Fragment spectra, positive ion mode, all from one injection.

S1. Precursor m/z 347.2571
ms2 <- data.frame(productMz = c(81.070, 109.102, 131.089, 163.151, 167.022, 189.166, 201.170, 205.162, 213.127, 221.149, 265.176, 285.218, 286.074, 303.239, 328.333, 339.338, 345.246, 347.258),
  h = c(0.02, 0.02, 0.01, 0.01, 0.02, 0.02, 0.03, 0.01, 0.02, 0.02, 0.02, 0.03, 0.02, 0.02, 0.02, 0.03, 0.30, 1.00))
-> Tentative composition C20H36NaO3+. This ion alone may not settle the call. RT 602 s.

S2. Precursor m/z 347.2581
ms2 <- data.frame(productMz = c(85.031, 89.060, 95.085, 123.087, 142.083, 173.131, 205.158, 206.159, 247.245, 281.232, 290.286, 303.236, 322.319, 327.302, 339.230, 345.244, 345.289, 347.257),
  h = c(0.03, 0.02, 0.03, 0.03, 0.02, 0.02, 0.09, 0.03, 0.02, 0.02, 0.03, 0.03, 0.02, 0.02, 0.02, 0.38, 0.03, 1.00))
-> Tentative composition C20H36NaO3+. This ion alone may not settle the call. RT 603 s.

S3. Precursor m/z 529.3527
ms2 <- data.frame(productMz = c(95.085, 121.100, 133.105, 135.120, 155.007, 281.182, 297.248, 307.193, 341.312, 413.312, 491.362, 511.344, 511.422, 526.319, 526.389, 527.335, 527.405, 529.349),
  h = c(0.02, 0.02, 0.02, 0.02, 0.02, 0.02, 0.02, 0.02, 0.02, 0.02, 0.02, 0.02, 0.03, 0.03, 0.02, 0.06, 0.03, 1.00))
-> Tentative composition C30H50NaO6+. This scan alone may not settle the call. RT 603 s.

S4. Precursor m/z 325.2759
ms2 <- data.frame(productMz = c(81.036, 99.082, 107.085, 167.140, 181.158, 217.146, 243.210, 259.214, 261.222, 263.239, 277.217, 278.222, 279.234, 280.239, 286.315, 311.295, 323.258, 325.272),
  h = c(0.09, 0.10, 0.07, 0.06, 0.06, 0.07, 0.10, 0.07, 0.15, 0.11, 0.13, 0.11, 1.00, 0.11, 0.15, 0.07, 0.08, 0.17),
  label = c("C5H5O+", "C6H11O+", "C8H11+", NA, NA, NA, "C18H27+ loss of C2H10O3", NA, "C18H29O+ loss of C2H8O2", "C18H31O+ loss of C2H6O2", "C18H29O2+ loss of C2H8O", NA, "C18H31O2+ loss of C2H6O", NA, NA, NA, NA, NA))
-> Tentative composition C20H37O3+. Estimated probability 0.59. RT 603 s.

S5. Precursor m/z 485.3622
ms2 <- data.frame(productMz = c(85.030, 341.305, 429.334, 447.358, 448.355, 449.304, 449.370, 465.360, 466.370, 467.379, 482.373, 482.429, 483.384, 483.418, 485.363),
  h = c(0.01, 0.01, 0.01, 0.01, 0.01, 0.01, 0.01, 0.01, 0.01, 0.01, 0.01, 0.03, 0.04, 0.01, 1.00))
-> Tentative composition C29H50NaO4+. This ion alone may not settle the call. RT 605 s.

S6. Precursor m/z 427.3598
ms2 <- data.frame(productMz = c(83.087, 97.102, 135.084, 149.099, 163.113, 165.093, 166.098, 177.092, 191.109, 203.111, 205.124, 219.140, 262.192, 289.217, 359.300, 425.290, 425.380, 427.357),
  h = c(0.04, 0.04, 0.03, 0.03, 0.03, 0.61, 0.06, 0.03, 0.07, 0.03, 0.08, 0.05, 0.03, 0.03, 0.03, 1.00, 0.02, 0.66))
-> Tentative composition C29H47O2+. RT 605 s.

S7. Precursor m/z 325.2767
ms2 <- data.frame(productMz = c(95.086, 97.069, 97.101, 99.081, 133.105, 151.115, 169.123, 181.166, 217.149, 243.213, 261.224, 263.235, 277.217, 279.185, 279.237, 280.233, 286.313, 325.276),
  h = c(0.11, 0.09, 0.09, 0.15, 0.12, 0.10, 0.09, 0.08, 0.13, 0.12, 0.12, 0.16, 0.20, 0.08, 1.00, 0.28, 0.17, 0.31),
  label = c("C7H11+", NA, "C7H13+", "C6H11O+", NA, NA, "C10H17O2+", NA, NA, "C18H27+ loss of C2H10O3", "C18H29O+ loss of C2H8O2", NA, "C18H29O2+ loss of C2H8O", NA, "C18H31O2+ loss of C2H6O", NA, NA, "precursor"))
-> Ion formula C20H37O3+; adduct and structure open. This scan alone may not settle the call. Estimated probability 0.90. RT 605 s.

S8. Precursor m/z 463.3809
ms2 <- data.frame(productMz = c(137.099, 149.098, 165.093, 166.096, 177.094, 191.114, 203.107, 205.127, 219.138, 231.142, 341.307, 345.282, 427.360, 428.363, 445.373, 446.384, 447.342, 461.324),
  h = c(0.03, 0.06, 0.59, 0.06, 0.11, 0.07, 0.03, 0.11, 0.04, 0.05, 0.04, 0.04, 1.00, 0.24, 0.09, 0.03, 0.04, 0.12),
  label = c(NA, "C10H13O+", "C10H13O2+", NA, "C11H13O2+", NA, NA, NA, "C14H19O2+", "C15H19O2+", "C21H41O3+", NA, "C29H47O2+ loss of 2 H2O", NA, "C29H49O3+ loss of H2O", NA, NA, NA))
-> Tentatively Cc1c(C)c2c(c(C)c1O)CCC(C)(CCCC(C)CCCC(C)(O)CCCC(C)(C)O)O2 or a related isomer (C29H50O4, [M+H]+). Class: Prenol lipids. Estimated probability 0.51. RT 606 s.
Candidates for C29H50O4 [M+H]+, with the chance of each: Cc1c(C)c2c(c(C)c1O)CCC(C)(CCCC(C)CCCC(C)(O)CCCC(C)(C)O)O2 37%; CC1=C(C)C(=O)C(CCC(C)(O)CCCC(C)CCCC(C)CCCC(C)(C)O)=C(C)C1=O 10%; Cc1c(C)c2c(c(C)c1O)CCC(C)(CCCC(C)CC(O)CC(C)CCCC(C)(C)O)O2 9%; Cc1c(C)c2c(c(C)c1O)CC(O)C(C)(CCCC(C)CCCC(C)CCCC(C)CO)O2 (in silico) 4%; other 40%

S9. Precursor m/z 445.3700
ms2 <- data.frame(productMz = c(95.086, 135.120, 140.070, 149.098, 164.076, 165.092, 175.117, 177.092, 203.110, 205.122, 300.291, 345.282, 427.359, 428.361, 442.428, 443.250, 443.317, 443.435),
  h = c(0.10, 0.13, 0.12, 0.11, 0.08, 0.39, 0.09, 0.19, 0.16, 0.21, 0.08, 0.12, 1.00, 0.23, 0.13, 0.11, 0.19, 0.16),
  label = c("C7H11+", "C10H15+", NA, "C10H13O+", NA, "C10H13O2+", NA, "C11H13O2+", "C13H15O2+", "C13H17O2+", NA, "C23H37O2+", "C29H47O2+ loss of H2O", NA, NA, NA, NA, NA))
-> Tentative composition C29H49O3+. Estimated probability 0.87. RT 607 s.

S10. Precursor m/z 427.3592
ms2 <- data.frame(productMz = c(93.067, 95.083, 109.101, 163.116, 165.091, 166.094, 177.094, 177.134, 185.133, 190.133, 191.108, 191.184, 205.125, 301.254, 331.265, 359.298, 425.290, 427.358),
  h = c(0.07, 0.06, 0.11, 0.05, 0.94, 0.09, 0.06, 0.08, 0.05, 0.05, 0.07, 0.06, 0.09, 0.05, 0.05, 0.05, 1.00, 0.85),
  label = c(NA, NA, "C8H13+", NA, "C10H13O2+", NA, "C11H13O2+", NA, "C14H17+", NA, "C12H15O2+", NA, "C13H17O2+", "C21H33O+", "C22H35O2+ loss of C7H12", "C24H39O2+ loss of C5H8", NA, "precursor"))
-> Tentative composition C29H47O2+. Estimated probability 0.61. RT 607 s.
Candidates for C29H46O2 [M+H]+, with the chance of each: CC(C)=CCCC(C)=CCCC(C)CCCC1(C)CCc2c(C)c(O)c(C)c(C)c2O1 30%; other 70%

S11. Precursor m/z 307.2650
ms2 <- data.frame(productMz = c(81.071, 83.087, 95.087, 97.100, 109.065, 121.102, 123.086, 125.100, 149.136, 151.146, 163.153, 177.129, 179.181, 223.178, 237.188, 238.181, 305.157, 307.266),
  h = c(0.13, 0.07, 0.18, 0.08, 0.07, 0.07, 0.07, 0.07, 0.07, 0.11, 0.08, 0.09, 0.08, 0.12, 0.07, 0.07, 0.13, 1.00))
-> Tentative composition C20H35O2+. RT 608 s.

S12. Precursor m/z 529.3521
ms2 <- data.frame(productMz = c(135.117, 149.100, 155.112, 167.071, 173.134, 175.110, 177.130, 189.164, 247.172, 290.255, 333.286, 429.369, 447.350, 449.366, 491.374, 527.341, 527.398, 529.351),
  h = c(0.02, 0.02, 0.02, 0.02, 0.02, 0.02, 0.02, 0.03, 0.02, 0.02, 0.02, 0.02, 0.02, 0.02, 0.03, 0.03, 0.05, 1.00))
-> Tentative composition C30H50NaO6+. This scan alone may not settle the call. RT 609 s.

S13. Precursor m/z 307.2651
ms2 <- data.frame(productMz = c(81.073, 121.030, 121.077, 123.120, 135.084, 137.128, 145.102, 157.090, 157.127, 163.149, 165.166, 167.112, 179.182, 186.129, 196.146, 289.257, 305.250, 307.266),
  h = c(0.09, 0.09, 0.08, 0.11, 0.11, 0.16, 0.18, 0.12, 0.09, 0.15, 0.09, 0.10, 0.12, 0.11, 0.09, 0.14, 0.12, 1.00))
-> Tentative composition C20H35O2+. RT 610 s.

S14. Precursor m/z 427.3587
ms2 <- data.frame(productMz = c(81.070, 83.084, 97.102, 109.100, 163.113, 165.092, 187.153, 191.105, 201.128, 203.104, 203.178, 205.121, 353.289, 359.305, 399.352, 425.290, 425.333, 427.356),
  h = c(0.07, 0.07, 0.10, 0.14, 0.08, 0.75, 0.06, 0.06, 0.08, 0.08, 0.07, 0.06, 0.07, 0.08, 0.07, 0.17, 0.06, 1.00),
  label = c("C6H9+", "C6H11+", "C7H13+", "C8H13+", "C11H15O+", "C10H13O2+", NA, NA, "C14H17O+", NA, NA, NA, "C25H37O+ loss of C4H10O", NA, NA, NA, NA, "precursor"))
-> Likely formula C29H46O2 ([M+H]+, ion C29H47O2+). Estimated probability 0.78. RT 610 s.
Candidates for C29H46O2 [M+H]+, with the chance of each: CC(C)=CCCC(C)=CCCC(C)CCCC1(C)CCc2c(C)c(O)c(C)c(C)c2O1 30%; Cc1c(C)c2c(c(C)c1O)CCC(C)(CCCC(C)CC=CC(C)C=CCC(C)C)O2 16%; other 54%

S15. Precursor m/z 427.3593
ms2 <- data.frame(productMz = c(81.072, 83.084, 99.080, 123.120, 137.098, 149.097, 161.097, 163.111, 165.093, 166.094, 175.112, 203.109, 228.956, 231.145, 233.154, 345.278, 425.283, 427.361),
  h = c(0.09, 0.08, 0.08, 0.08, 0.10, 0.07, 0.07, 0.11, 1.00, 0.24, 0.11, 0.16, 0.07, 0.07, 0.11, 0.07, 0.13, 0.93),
  label = c("C6H9+", NA, "C6H11O+", NA, "C9H13O+", "C10H13O+", "C11H13O+", "C11H15O+", "C10H13O2+", NA, "C12H15O+", "C13H15O2+", NA, NA, "C15H21O2+", "C23H37O2+ loss of C6H10", NA, "precursor"))
-> Tentative composition C29H47O2+. Estimated probability 0.61. RT 611 s.
Candidates for C29H46O2 [M+H]+, with the chance of each: CC(C)=CCCC(C)=CCCC(C)CCCC1(C)CCc2c(C)c(O)c(C)c(C)c2O1 30%; Cc1c(C)c2c(c(C)c1O)CCC(C)(CCCC(C)CC=CC(C)C=CCC(C)C)O2 5%; other 65%

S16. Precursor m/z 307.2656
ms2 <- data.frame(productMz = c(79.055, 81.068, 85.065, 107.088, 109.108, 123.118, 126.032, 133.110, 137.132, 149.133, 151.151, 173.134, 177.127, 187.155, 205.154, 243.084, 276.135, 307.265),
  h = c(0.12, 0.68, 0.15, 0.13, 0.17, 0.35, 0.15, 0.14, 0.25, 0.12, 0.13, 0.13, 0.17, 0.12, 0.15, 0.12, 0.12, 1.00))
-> Tentative composition C20H35O2+. RT 611 s.

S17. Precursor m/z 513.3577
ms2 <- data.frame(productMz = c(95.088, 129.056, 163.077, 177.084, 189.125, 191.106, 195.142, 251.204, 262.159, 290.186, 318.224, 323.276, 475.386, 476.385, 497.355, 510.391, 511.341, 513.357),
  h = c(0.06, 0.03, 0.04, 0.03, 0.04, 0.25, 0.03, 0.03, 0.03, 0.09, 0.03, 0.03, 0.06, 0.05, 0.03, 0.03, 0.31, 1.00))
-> Tentative composition C30H50NaO5+. This scan alone may not settle the call. RT 612 s.

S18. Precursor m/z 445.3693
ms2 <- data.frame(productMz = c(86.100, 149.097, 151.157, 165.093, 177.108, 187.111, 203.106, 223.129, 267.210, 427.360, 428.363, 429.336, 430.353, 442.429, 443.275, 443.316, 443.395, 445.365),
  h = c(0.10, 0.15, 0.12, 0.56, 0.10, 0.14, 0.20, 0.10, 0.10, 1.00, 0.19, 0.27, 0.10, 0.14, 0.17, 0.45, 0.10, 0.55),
  label = c(NA, "C10H13O+", NA, "C10H13O2+", NA, NA, "C13H15O2+", NA, NA, "C29H47O2+ loss of H2O", NA, "C28H45O3+ loss of CH4", NA, NA, NA, NA, NA, NA))
-> Tentative composition C29H49O3+. Estimated probability 0.82. RT 612 s.

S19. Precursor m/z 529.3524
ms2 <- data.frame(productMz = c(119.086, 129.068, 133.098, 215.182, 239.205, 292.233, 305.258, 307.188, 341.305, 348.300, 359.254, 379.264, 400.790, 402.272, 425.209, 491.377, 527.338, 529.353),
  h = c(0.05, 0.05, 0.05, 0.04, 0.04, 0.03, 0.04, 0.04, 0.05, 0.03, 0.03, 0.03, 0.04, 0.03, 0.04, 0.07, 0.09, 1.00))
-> Tentative composition C30H50NaO6+. This scan alone may not settle the call. RT 612 s.

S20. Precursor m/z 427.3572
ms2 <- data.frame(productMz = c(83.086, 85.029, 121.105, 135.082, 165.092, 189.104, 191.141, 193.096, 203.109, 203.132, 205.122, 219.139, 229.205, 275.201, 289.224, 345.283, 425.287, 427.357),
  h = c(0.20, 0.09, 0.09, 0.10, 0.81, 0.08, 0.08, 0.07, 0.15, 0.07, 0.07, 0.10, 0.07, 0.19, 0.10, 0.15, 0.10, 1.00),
  label = c("C6H11+", "C4H5O2+", NA, "C9H11O+", "C10H13O2+", NA, NA, NA, "C13H15O2+", NA, "C13H17O2+", "C14H19O2+", NA, "C18H27O2+", NA, "C23H37O2+ loss of C6H10", NA, "precursor"))
-> Likely formula C29H46O2 ([M+H]+, ion C29H47O2+). This scan alone may not settle the call. Estimated probability 0.79. RT 613 s.
Candidates for C29H46O2 [M+H]+, with the chance of each: CC(C)=CCCC(C)=CCCC(C)CCCC1(C)CCc2c(C)c(O)c(C)c(C)c2O1 28%; Cc1c(C)c2c(c(C)c1O)CCC(C)(CCCC(C)CC=CC(C)C=CCC(C)C)O2 14%; C=CC(C(C)CCC=C(C)CCCC(C)C)C1(C)CCc2c(C)c(O)c(C)c(C)c2O1 9%; other 49%

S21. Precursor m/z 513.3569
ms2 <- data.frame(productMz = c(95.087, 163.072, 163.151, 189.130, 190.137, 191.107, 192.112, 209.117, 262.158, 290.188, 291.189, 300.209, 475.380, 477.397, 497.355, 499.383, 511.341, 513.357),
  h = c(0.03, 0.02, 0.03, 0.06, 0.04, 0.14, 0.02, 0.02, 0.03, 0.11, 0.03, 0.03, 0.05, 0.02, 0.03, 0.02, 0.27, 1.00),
  label = c("C7H11+", NA, "C12H19+", "C13H17O+", NA, NA, NA, NA, NA, NA, NA, NA, NA, NA, NA, NA, NA, "precursor"))
-> Tentative composition C30H50NaO5+. This scan alone may not settle the call. Estimated probability 0.83. RT 614 s.

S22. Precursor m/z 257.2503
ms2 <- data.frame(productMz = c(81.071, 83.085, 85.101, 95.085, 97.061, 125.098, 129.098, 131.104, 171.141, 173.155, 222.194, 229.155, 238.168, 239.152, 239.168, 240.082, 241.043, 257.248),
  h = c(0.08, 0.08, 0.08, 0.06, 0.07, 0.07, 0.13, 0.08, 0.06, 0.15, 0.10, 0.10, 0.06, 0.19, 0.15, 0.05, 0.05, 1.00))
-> Ion formula C16H33O2+; adduct and structure open. This scan alone may not settle the call. RT 614 s.

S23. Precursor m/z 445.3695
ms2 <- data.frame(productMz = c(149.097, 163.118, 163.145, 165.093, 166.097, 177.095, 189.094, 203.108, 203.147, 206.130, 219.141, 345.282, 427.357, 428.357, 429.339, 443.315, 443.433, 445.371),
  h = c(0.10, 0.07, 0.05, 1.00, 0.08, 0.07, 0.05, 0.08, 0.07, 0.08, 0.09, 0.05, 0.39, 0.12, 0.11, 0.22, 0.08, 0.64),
  label = c("C10H13O+", NA, NA, "C10H13O2+", NA, NA, "C12H13O2+", "C13H15O2+", NA, NA, "C14H19O2+", "C23H37O2+", "C29H47O2+ loss of H2O", NA, "C28H45O3+ loss of CH4", NA, NA, "precursor"))
-> Tentative composition C29H49O3+. Estimated probability 0.81. RT 614 s.

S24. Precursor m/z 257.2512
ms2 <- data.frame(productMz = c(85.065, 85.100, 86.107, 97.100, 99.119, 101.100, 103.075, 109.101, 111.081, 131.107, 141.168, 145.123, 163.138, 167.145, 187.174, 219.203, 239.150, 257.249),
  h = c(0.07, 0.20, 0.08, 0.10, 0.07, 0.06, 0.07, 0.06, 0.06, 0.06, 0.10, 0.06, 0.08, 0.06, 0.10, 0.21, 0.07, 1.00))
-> Ion formula C16H33O2+; adduct and structure open. This scan alone may not settle the call. RT 615 s.

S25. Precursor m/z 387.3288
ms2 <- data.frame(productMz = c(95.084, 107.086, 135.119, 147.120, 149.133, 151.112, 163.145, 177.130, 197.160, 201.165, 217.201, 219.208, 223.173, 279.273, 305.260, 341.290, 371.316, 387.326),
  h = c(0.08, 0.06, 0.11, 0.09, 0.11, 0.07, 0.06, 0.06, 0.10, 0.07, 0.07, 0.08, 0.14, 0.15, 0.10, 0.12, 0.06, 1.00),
  label = c(NA, "C8H11+", "C10H15+", NA, "C11H17+", "C10H15O+", NA, "C12H17O+", NA, "C15H21+", NA, NA, "C14H23O2+", "C19H35O+", NA, "C24H37O+ loss of C2H6O", NA, "precursor"))
-> Tentative composition C26H43O2+. Estimated probability 0.59. RT 618 s.
Candidates for C26H42O2 [M+H]+, with the chance of each: COC(=O)CCC(C)C1CCC2C3CCC4CC(C)CCC4(C)C3=CCC12C 13%; CC(=O)CCCC(C)C1CCC2C3CC=C4CC(O)CCC4(C)C3CCC12C 9%; CC(=O)CCC(C)C1CCC2C3CC=C4CC(C)(O)CCC4(C)C3CCC12C 8%; CCC(=O)CCC(C)C1CCC2C3CC=C4CC(O)CCC4(C)C3CCC12C 6%; other 64%

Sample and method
Organism or sample type: Mus musculus
Instrument: maXis
Preparation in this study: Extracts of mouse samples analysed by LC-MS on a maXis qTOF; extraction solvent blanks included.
Sample: genotype: Cd8a knockout; model: MUP-uPA
Title: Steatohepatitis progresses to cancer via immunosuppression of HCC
